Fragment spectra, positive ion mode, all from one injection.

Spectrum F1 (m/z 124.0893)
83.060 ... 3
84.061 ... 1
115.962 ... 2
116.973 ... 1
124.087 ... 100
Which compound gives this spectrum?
Tentative composition C6H10N3+. Retention 590 s.

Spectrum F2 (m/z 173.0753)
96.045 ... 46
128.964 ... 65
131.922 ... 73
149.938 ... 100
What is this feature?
Reads as inorganic or metal-containing ion. A better scan would help confirm this. Confidence 0.77. Retention 449 s.

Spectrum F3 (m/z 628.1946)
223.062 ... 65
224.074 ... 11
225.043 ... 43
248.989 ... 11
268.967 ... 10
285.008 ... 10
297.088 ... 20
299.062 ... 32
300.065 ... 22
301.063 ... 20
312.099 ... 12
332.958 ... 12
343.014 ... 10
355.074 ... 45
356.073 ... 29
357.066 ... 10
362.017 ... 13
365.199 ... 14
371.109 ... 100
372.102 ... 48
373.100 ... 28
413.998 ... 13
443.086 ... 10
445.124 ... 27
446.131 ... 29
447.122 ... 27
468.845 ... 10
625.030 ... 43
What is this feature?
Reads as siloxane background ion. A better scan would help confirm this. Confidence 0.93. Retention 480 s.

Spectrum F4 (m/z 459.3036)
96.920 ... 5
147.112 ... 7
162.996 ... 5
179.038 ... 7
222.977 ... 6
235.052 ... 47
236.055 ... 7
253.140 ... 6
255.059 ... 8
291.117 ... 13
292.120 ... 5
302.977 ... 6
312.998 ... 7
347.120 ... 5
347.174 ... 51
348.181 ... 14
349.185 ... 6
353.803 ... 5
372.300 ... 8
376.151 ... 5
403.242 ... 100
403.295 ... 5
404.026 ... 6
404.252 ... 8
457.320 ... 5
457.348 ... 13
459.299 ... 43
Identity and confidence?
Tentative composition C28H44O3P+. A better scan would help confirm this. Retention 497 s.

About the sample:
Run details: a blank or control run
